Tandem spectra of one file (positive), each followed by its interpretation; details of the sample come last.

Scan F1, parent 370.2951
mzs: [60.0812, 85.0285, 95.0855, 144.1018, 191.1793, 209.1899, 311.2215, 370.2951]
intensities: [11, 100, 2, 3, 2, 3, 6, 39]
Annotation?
Likely formula C21H40NO4 ([M]+, ion C21H40NO4+). (p = 0.89). Elutes at 5.6 min.
Peak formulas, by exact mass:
- 370.2951: C21H40NO4+ (precursor)
- 311.2215: C18H31O4+ (loss of C3H9N)
- 85.0285: C4H5O2+
- 60.0812: C3H10N+

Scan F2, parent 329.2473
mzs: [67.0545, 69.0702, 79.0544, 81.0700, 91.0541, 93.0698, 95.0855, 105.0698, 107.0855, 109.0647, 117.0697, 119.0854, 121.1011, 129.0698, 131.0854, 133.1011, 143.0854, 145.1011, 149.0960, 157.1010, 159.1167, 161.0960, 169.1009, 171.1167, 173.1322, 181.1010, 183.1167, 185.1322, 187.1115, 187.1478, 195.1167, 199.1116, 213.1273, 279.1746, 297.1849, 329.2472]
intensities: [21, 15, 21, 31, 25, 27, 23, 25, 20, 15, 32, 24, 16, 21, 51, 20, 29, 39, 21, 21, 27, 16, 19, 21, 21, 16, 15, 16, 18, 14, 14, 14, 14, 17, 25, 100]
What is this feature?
Probably FA 22:5;O, C22H34O3, as [M+H-H2O]+. (p = 0.79). Elutes at 5.7 min.
Peak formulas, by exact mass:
- 329.2472: C22H33O2+ (precursor)
- 213.1273: C15H17O+
- 199.1116: C14H15O+
- 187.1478: C14H19+
- 187.1115: C13H15O+
- 185.1322: C14H17+
- 183.1167: C14H15+
- 173.1322: C13H17+
- 171.1167: C13H15+
- 169.1009: C13H13+
- 161.0960: C11H13O+
- 159.1167: C12H15+
- 157.1010: C12H13+
- 149.0960: C10H13O+
- 145.1011: C11H13+
- 143.0854: C11H11+
- 133.1011: C10H13+
- 131.0854: C10H11+
- 129.0698: C10H9+
- 121.1011: C9H13+
- 119.0854: C9H11+
- 117.0697: C9H9+
- 109.0647: C7H9O+
- 107.0855: C8H11+
- 105.0698: C8H9+
- 95.0855: C7H11+
- 93.0698: C7H9+
- 91.0541: C7H7+
- 81.0700: C6H9+
- 79.0544: C6H7+
- 69.0702: C5H9+
- 67.0545: C5H7+

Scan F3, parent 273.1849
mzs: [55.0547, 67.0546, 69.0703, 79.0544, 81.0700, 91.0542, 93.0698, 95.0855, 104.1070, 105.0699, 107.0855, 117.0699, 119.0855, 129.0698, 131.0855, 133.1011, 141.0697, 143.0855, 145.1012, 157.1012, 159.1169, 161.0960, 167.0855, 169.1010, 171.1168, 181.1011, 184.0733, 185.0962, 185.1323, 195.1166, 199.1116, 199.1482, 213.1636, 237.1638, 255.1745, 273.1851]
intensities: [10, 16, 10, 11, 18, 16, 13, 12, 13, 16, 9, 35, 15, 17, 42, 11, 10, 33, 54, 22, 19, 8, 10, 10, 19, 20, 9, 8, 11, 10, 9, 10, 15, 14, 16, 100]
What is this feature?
A weak lead: FA 18:5;O, C18H26O3, [M+H-H2O]+. (p = 0.51). Elutes at 5.5 min.
Peak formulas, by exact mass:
- 273.1851: C18H25O2+ (precursor)
- 255.1745: C18H23O+ (loss of H2O)
- 237.1638: C18H21+ (loss of 2 H2O)
- 213.1636: C16H21+ (loss of C2H4O2)
- 199.1482: C15H19+ (loss of C3H6O2)
- 199.1116: C14H15O+ (loss of C4H10O)
- 195.1166: C15H15+ (loss of C3H10O2)
- 185.1323: C14H17+ (loss of C4H8O2)
- 185.0962: C13H13O+ (loss of C5H12O)
- 171.1168: C13H15+
- 169.1010: C13H13+
- 161.0960: C11H13O+
- 159.1169: C12H15+
- 157.1012: C12H13+
- 145.1012: C11H13+
- 143.0855: C11H11+
- 141.0697: C11H9+
- 133.1011: C10H13+
- 131.0855: C10H11+
- 129.0698: C10H9+
- 119.0855: C9H11+
- 117.0699: C9H9+
- 107.0855: C8H11+
- 105.0699: C8H9+
- 95.0855: C7H11+
- 93.0698: C7H9+
- 91.0542: C7H7+
- 81.0700: C6H9+
- 79.0544: C6H7+
- 69.0703: C5H9+
- 67.0546: C5H7+
- 55.0547: C4H7+

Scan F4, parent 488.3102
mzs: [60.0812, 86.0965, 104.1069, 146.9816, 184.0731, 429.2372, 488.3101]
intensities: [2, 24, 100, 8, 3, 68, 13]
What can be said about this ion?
Likely formula C23H48NO6P ([M+Na]+, ion C23H48NNaO6P+). Likely class: Glycerophospholipids. (p = 0.97). Elutes at 5.7 min.
Peak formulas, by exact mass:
- 488.3101: C23H48NNaO6P+ (precursor)
- 429.2372: C20H39NaO6P+ (loss of C3H9N)
- 146.9816: C2H5NaO4P+
- 104.1069: C5H14NO+
- 86.0965: C5H12N+

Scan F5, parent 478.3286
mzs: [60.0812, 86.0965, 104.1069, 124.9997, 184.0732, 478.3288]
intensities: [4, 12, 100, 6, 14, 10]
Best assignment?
Probably LPC O-16:2, C24H48NO6P, as [M+H]+. (p = 0.80). Elutes at 5.6 min.
Peak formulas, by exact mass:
- 478.3288: C24H49NO6P+ (precursor)
- 184.0732: C5H15NO4P+
- 124.9997: C2H6O4P+
- 104.1069: C5H14NO+
- 86.0965: C5H12N+
- 60.0812: C3H10N+

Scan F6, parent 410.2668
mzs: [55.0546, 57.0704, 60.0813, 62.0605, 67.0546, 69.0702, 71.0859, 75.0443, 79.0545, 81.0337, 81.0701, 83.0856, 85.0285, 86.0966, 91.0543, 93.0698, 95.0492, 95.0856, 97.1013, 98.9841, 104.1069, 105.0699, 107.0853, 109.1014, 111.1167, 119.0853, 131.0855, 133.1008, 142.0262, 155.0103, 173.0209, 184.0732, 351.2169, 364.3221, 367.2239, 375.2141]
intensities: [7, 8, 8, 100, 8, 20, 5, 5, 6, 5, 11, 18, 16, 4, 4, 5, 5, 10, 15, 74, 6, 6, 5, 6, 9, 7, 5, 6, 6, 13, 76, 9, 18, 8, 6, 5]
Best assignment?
A weak lead: LPE O-14:1, C19H40NO6P, [M+H]+. (p = 0.59). Elutes at 5.5 min.
Peak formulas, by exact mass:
- 367.2239: C17H36O6P+ (loss of C2H5N)
- 184.0732: C5H15NO4P+
- 173.0209: C3H10O6P+
- 155.0103: C3H8O5P+
- 142.0262: C2H9NO4P+
- 133.1008: C10H13+
- 131.0855: C10H11+
- 119.0853: C9H11+
- 111.1167: C8H15+
- 109.1014: C8H13+
- 107.0853: C8H11+
- 105.0699: C8H9+
- 104.1069: C5H14NO+
- 98.9841: H4O4P+
- 97.1013: C7H13+
- 95.0856: C7H11+
- 95.0492: C6H7O+
- 93.0698: C7H9+
- 91.0543: C7H7+
- 86.0966: C5H12N+
- 85.0285: C4H5O2+
- 83.0856: C6H11+
- 81.0701: C6H9+
- 81.0337: C5H5O+
- 79.0545: C6H7+
- 75.0443: C3H7O2+
- 71.0859: C5H11+
- 69.0702: C5H9+
- 67.0546: C5H7+
- 62.0605: C2H8NO+
- 60.0813: C3H10N+
- 57.0704: C4H9+
- 55.0546: C4H7+

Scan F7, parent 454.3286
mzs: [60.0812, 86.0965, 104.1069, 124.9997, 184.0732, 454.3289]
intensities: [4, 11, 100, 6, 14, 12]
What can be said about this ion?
Probably LPC O-14:0, C22H48NO6P, as [M+H]+. (p = 0.81). Elutes at 5.7 min.
Peak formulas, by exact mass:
- 454.3289: C22H49NO6P+ (precursor)
- 184.0732: C5H15NO4P+
- 124.9997: C2H6O4P+
- 104.1069: C5H14NO+
- 86.0965: C5H12N+

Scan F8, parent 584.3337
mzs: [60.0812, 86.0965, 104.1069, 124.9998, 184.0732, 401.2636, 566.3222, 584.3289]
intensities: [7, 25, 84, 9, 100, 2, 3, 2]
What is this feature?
A weak lead: LPC 22:6;O, C30H50NO8P, [M+H]+. (p = 0.59). Elutes at 5.6 min.
Peak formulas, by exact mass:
- 584.3289: C30H51NO8P+ (precursor)
- 184.0732: C5H15NO4P+
- 124.9998: C2H6O4P+
- 104.1069: C5H14NO+
- 86.0965: C5H12N+
- 60.0812: C3H10N+

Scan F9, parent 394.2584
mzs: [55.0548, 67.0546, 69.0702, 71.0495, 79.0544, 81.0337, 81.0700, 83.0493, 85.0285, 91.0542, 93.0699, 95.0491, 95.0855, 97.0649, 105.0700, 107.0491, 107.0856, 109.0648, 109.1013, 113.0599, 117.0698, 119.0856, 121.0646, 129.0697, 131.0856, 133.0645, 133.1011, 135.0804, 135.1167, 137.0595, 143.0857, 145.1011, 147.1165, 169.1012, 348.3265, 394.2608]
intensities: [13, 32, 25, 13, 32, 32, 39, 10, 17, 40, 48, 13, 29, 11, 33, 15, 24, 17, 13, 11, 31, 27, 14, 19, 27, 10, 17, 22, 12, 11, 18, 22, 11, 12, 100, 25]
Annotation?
Likely formula C22H32O5 ([M+NH4]+, ion C22H36NO5+). (p = 0.91). Elutes at 5.5 min.
Peak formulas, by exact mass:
- 394.2608: C22H36NO5+ (precursor)
- 169.1012: C13H13+
- 147.1165: C11H15+
- 145.1011: C11H13+
- 143.0857: C11H11+
- 137.0595: C8H9O2+
- 135.1167: C10H15+
- 135.0804: C9H11O+
- 133.1011: C10H13+
- 133.0645: C9H9O+
- 131.0856: C10H11+
- 129.0697: C10H9+
- 121.0646: C8H9O+
- 119.0856: C9H11+
- 117.0698: C9H9+
- 113.0599: C6H9O2+
- 109.1013: C8H13+
- 109.0648: C7H9O+
- 107.0856: C8H11+
- 107.0491: C7H7O+
- 105.0700: C8H9+
- 97.0649: C6H9O+
- 95.0855: C7H11+
- 95.0491: C6H7O+
- 93.0699: C7H9+
- 91.0542: C7H7+
- 85.0285: C4H5O2+
- 83.0493: C5H7O+
- 81.0700: C6H9+
- 81.0337: C5H5O+
- 79.0544: C6H7+
- 71.0495: C4H7O+
- 69.0702: C5H9+
- 67.0546: C5H7+
- 55.0548: C4H7+

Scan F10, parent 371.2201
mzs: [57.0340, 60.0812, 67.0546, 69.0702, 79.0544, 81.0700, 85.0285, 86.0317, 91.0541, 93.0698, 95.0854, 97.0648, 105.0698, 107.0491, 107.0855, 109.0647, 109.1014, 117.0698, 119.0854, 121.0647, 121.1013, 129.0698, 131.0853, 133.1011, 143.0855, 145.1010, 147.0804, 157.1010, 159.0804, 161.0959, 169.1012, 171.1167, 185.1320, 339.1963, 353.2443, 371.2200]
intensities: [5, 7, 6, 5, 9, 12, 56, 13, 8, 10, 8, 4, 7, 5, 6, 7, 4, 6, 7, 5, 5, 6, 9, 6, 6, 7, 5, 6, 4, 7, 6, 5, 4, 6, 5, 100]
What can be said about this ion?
Ion formula probably C21H32NaO4+. Another ion of the same compound would help confirm this. (p = 0.83). Elutes at 5.7 min.
Peak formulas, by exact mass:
- 371.2200: C21H32NaO4+ (precursor)
- 185.1320: C14H17+
- 171.1167: C13H15+
- 169.1012: C13H13+
- 161.0959: C11H13O+
- 159.0804: C11H11O+
- 157.1010: C12H13+
- 147.0804: C10H11O+
- 145.1010: C11H13+
- 143.0855: C11H11+
- 133.1011: C10H13+
- 131.0853: C10H11+
- 129.0698: C10H9+
- 121.1013: C9H13+
- 121.0647: C8H9O+
- 119.0854: C9H11+
- 117.0698: C9H9+
- 109.1014: C8H13+
- 109.0647: C7H9O+
- 107.0855: C8H11+
- 107.0491: C7H7O+
- 105.0698: C8H9+
- 97.0648: C6H9O+
- 95.0854: C7H11+
- 93.0698: C7H9+
- 91.0541: C7H7+
- 85.0285: C4H5O2+
- 81.0700: C6H9+
- 79.0544: C6H7+
- 69.0702: C5H9+
- 67.0546: C5H7+
- 57.0340: C3H5O+

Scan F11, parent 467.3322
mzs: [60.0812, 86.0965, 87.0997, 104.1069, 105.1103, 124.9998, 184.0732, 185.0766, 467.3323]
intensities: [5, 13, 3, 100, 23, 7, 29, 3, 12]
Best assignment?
A weak lead: LPC O-15:1, C23H48NO6P, [M+H]+. What was isolated is the M+1 isotope of that ion. (p = 0.63). Elutes at 5.7 min.

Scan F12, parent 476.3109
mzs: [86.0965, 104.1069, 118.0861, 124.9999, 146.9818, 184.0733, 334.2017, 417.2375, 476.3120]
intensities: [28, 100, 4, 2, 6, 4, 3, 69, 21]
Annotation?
Probably LPC O-14:0, C22H48NO6P, as [M+Na]+. (p = 0.83). Elutes at 5.7 min.
Peak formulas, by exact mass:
- 476.3120: C22H48NNaO6P+ (precursor)
- 417.2375: C19H39NaO6P+ (loss of C3H9N)
- 146.9818: C2H5NaO4P+
- 118.0861: C5H12NO2+
- 104.1069: C5H14NO+
- 86.0965: C5H12N+

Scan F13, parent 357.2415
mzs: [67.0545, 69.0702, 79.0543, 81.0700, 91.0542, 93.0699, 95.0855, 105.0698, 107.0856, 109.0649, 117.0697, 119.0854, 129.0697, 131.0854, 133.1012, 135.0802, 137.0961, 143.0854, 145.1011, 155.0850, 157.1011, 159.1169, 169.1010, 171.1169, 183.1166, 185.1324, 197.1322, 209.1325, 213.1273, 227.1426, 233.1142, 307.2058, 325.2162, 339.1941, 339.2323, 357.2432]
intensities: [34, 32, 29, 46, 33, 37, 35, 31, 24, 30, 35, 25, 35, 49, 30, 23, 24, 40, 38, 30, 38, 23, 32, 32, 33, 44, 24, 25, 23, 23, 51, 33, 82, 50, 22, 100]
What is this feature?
Ion formula probably C23H33O3+. (p = 0.83). Elutes at 5.6 min.
Peak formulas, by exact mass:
- 357.2432: C23H33O3+ (precursor)
- 339.2323: C23H31O2+ (loss of H2O)
- 325.2162: C22H29O2+ (loss of CH4O)
- 307.2058: C22H27O+ (loss of CH6O2)
- 227.1426: C16H19O+
- 213.1273: C15H17O+
- 209.1325: C16H17+
- 197.1322: C15H17+
- 185.1324: C14H17+
- 183.1166: C14H15+
- 171.1169: C13H15+
- 169.1010: C13H13+
- 159.1169: C12H15+
- 157.1011: C12H13+
- 155.0850: C12H11+
- 145.1011: C11H13+
- 143.0854: C11H11+
- 137.0961: C9H13O+
- 135.0802: C9H11O+
- 133.1012: C10H13+
- 131.0854: C10H11+
- 129.0697: C10H9+
- 119.0854: C9H11+
- 117.0697: C9H9+
- 109.0649: C7H9O+
- 107.0856: C8H11+
- 105.0698: C8H9+
- 95.0855: C7H11+
- 93.0699: C7H9+
- 91.0542: C7H7+
- 81.0700: C6H9+
- 79.0543: C6H7+
- 69.0702: C5H9+
- 67.0545: C5H7+

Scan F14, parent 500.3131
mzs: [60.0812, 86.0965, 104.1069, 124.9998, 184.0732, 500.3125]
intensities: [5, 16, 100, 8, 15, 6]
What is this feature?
The ion is C26H47NO6P+. Likely class: Glycerophospholipids. (p = 0.97). Elutes at 5.5 min.
Peak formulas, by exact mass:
- 500.3125: C26H47NO6P+ (precursor)
- 184.0732: C5H15NO4P+
- 124.9998: C2H6O4P+
- 104.1069: C5H14NO+
- 86.0965: C5H12N+
- 60.0812: C3H10N+

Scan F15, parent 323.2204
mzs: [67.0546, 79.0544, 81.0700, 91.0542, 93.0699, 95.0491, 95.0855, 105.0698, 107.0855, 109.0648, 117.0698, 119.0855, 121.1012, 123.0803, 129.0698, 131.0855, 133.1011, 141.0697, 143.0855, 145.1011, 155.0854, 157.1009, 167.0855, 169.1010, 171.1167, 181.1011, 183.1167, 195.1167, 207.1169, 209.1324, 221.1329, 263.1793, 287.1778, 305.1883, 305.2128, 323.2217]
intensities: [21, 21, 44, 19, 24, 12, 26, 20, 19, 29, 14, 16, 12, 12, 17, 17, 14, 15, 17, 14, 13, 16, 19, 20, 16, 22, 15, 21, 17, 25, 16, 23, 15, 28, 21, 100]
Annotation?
Ion formula probably C19H31O4+. A better scan would help confirm this. (p = 0.86). Elutes at 5.5 min.
Peak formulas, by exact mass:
- 323.2217: C19H31O4+ (precursor)
- 221.1329: C17H17+
- 209.1324: C16H17+
- 207.1169: C16H15+
- 171.1167: C13H15+
- 169.1010: C13H13+
- 167.0855: C13H11+
- 157.1009: C12H13+
- 155.0854: C12H11+
- 145.1011: C11H13+
- 143.0855: C11H11+
- 141.0697: C11H9+
- 133.1011: C10H13+
- 131.0855: C10H11+
- 129.0698: C10H9+
- 123.0803: C8H11O+
- 121.1012: C9H13+
- 119.0855: C9H11+
- 117.0698: C9H9+
- 109.0648: C7H9O+
- 107.0855: C8H11+
- 105.0698: C8H9+
- 95.0855: C7H11+
- 95.0491: C6H7O+
- 93.0699: C7H9+
- 91.0542: C7H7+
- 81.0700: C6H9+
- 79.0544: C6H7+
- 67.0546: C5H7+

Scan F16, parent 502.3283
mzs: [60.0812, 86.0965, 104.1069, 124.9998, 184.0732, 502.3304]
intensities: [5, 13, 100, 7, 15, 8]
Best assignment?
Likely formula C24H50NO6P ([M+Na]+, ion C24H50NNaO6P+). Likely class: Glycerophospholipids. (p = 0.94). Elutes at 5.7 min.
Peak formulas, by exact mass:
- 502.3304: C24H50NNaO6P+ (precursor)
- 104.1069: C5H14NO+
- 86.0965: C5H12N+
- 60.0812: C3H10N+

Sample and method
Source given for the study: environmental samples
Instrument: Q Exactive
Sample: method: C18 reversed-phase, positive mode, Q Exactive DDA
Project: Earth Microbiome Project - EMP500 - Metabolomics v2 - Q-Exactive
